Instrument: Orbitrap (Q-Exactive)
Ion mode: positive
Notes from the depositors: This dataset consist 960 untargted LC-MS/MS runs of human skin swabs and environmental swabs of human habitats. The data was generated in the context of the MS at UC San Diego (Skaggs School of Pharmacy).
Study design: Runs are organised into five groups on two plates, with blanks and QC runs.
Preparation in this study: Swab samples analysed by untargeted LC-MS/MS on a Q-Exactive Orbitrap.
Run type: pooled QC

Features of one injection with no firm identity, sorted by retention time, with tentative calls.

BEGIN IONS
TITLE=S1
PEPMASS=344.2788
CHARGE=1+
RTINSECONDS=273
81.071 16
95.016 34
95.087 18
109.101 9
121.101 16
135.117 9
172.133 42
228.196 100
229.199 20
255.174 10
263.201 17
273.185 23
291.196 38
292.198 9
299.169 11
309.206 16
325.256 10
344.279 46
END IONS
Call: Peaks explained: 228.196 C13H26NO2+, 172.133 C9H18NO2+. Ion formula C19H38NO4+; adduct and structure open.

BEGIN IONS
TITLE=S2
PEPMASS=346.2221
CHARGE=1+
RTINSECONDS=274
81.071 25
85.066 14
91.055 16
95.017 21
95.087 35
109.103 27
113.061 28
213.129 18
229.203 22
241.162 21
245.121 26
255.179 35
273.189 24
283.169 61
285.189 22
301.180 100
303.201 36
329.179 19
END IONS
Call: Best ion formula, uncertain: C17H32NO6+. Another ion of the same compound would help confirm this.

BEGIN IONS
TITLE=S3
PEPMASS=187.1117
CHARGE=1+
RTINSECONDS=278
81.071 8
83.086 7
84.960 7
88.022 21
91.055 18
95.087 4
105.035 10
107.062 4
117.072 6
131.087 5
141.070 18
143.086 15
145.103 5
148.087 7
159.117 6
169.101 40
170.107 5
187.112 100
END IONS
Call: Precursor loses H2O to 169.101, CO to 159.117, C2H6O to 141.070. Ion formula C13H15O+; adduct and structure open. This scan alone may not settle the call. Estimated probability 0.97.

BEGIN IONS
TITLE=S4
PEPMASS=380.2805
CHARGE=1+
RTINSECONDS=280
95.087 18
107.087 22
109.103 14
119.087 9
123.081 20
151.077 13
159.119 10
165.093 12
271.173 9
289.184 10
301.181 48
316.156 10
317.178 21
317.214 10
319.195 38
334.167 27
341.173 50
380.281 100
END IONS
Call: Fragments with one fitting formula: 123.081 C8H11O+. No confident formula. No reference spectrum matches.

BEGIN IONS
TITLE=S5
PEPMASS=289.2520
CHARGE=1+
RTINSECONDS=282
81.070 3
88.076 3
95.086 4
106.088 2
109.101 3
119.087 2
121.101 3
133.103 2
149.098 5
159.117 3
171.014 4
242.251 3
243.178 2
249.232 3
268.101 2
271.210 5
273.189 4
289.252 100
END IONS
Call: Ion formula C20H33O+; adduct and structure open.

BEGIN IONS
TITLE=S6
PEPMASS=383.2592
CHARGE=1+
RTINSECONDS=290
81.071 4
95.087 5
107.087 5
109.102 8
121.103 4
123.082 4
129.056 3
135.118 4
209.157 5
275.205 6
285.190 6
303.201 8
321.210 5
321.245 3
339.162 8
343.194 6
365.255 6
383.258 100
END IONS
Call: Fragments with one fitting formula: 129.056 C6H9O3+, 109.102 C8H13+. No confident formula. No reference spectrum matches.

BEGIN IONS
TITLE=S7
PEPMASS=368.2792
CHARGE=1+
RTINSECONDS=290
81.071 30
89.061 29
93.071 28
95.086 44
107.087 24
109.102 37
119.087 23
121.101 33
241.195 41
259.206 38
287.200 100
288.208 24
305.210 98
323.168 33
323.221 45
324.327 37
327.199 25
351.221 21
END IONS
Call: Precursor loses C2H7N to 323.221. Peaks explained: 323.221 C19H31O4+, 287.200 C19H27O2+, 259.206 C18H27O+, 241.195 C18H25+, 109.102 C8H13+, 95.086 C7H11+. Ion formula C21H38NO4+; adduct and structure open.

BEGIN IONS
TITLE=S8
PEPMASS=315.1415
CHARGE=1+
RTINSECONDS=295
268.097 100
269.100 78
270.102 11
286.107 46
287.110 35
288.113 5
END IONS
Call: Precursor loses C2H4 to 287.110, C2H6O to 269.100. No confident formula. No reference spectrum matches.

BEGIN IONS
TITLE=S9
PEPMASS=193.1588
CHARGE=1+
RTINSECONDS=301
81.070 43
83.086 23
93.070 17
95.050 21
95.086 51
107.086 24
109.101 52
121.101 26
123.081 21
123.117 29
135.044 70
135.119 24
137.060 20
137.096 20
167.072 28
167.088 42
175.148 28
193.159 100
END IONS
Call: Precursor loses H2O to 175.148, C4H8 to 137.096. Fragments: 109.101 C8H13+, 95.086 C7H11+. Ion formula C13H21O+; adduct and structure open. Estimated probability 1.00.

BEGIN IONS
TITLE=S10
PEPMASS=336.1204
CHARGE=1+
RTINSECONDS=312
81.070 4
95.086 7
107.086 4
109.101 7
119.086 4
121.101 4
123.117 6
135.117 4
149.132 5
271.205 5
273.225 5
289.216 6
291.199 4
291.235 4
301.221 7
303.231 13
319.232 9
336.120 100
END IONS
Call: Ion formula C18H19NNaO4+; adduct and structure open. Another ion of the same compound would help confirm this.

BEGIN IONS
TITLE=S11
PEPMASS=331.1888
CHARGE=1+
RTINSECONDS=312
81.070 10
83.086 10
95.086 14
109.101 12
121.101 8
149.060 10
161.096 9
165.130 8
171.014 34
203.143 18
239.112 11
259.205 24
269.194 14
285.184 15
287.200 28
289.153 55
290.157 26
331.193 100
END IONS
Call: Precursor loses CO2 to 287.200, CH2O2 to 285.184. Fragments with one fitting formula: 109.101 C8H13+, 95.086 C7H11+, 83.086 C6H11+, 81.070 C6H9+. No confident formula. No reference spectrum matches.

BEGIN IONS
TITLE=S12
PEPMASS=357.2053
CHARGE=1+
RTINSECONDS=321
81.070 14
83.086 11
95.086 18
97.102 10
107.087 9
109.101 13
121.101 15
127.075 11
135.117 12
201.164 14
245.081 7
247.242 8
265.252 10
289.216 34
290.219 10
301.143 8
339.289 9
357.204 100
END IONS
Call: Precursor loses C4H8 to 301.143. Best ion formula, uncertain: C20H30NaO4+. Another ion of the same compound would help confirm this. Estimated probability 0.74.

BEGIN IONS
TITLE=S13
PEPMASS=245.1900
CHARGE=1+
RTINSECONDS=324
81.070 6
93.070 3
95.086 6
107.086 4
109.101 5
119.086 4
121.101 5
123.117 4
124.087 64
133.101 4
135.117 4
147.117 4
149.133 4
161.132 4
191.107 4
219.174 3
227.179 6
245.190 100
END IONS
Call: Fragments: 227.179 C17H23+, 95.086 C7H11+, 81.070 C6H9+. Ion formula C17H25O+; adduct and structure open.

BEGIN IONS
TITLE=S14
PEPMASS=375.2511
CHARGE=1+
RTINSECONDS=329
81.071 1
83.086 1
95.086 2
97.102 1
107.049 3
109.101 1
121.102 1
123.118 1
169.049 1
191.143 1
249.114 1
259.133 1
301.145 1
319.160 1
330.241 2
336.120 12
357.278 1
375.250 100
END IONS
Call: Ion formula C21H36NaO4+; adduct and structure open. Another ion of the same compound would help confirm this.

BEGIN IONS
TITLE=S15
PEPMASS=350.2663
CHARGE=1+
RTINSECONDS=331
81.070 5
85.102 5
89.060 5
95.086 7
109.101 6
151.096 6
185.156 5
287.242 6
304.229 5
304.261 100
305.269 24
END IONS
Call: Precursor loses CH2O2 to 304.261. Fragments with one fitting formula: 109.101 C8H13+, 95.086 C7H11+, 85.102 C6H13+, 81.070 C6H9+. No confident formula. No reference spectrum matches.

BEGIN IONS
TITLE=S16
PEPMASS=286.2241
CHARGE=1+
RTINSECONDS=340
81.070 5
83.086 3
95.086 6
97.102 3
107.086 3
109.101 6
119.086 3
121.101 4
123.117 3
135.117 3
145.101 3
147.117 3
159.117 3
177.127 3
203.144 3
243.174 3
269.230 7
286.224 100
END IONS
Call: Best ion formula, uncertain: C20H29O+. What was isolated is the M+1 isotope of that ion. Estimated probability 0.81.

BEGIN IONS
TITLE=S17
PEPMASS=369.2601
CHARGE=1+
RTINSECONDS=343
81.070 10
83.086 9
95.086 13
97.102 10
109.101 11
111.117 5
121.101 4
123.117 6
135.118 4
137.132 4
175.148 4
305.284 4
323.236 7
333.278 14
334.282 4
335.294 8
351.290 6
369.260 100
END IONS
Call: Fragments with one fitting formula: 109.101 C8H13+, 97.102 C7H13+, 95.086 C7H11+, 83.086 C6H11+, 81.070 C6H9+. No confident formula. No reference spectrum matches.

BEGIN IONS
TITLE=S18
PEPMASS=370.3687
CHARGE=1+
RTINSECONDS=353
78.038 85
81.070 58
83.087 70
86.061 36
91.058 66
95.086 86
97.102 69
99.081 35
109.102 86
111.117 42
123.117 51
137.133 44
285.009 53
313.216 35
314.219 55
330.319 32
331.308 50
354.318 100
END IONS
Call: Fragments with one fitting formula: 123.117 C9H15+, 109.102 C8H13+, 97.102 C7H13+, 95.086 C7H11+, 81.070 C6H9+. No confident formula. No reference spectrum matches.

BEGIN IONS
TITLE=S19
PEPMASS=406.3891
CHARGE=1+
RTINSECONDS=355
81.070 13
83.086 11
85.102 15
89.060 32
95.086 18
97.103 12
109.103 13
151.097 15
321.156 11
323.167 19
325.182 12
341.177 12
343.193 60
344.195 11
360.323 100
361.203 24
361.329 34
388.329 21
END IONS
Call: Fragments with one fitting formula: 95.086 C7H11+, 89.060 C4H9O2+, 85.102 C6H13+, 83.086 C6H11+, 81.070 C6H9+. No confident formula. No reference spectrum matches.

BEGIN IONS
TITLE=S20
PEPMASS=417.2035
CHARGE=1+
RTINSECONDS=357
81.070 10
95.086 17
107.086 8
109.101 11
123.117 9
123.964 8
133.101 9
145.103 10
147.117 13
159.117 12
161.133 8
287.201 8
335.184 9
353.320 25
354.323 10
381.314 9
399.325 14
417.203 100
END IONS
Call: Fragments: 159.117 C12H15+, 147.117 C11H15+, 123.117 C9H15+, 109.101 C8H13+, 95.086 C7H11+, 81.070 C6H9+. Best ion formula, uncertain: C22H34KO5+.

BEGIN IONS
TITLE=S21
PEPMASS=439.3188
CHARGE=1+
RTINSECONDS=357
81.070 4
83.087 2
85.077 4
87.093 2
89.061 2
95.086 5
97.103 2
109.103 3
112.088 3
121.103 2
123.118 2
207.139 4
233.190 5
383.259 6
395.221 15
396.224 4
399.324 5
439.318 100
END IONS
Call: Fragments with one fitting formula: 95.086 C7H11+, 81.070 C6H9+. No confident formula. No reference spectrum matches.

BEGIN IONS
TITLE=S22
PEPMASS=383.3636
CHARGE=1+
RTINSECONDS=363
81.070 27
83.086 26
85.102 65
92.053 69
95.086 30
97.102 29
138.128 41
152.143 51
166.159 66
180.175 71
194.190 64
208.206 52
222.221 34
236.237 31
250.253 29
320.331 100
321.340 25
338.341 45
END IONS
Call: Fragments with one fitting formula: 166.159 C11H20N+, 152.143 C10H18N+, 138.128 C9H16N+, 95.086 C7H11+, 85.102 C6H13+. No confident formula. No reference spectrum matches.

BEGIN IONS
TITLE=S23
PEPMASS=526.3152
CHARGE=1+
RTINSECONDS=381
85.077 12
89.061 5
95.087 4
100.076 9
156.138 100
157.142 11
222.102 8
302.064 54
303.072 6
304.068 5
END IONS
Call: Fragments with one fitting formula: 100.076 C5H10NO+, 85.077 C4H9N2+. Tentative formulas, best first: C24H49NO9P+ (61% of fragment height). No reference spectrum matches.

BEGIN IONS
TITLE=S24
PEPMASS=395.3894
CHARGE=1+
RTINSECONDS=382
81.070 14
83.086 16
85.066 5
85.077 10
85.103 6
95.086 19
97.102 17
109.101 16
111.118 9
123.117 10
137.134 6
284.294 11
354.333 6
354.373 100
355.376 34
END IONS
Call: Fragments with one fitting formula: 109.101 C8H13+, 97.102 C7H13+, 95.086 C7H11+, 83.086 C6H11+, 81.070 C6H9+. No confident formula. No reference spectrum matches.

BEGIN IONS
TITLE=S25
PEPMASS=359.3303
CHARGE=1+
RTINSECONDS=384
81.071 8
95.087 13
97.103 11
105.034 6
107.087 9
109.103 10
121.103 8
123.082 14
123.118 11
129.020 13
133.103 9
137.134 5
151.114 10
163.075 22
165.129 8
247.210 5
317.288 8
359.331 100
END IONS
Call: Best ion formula, uncertain: C25H43O+.
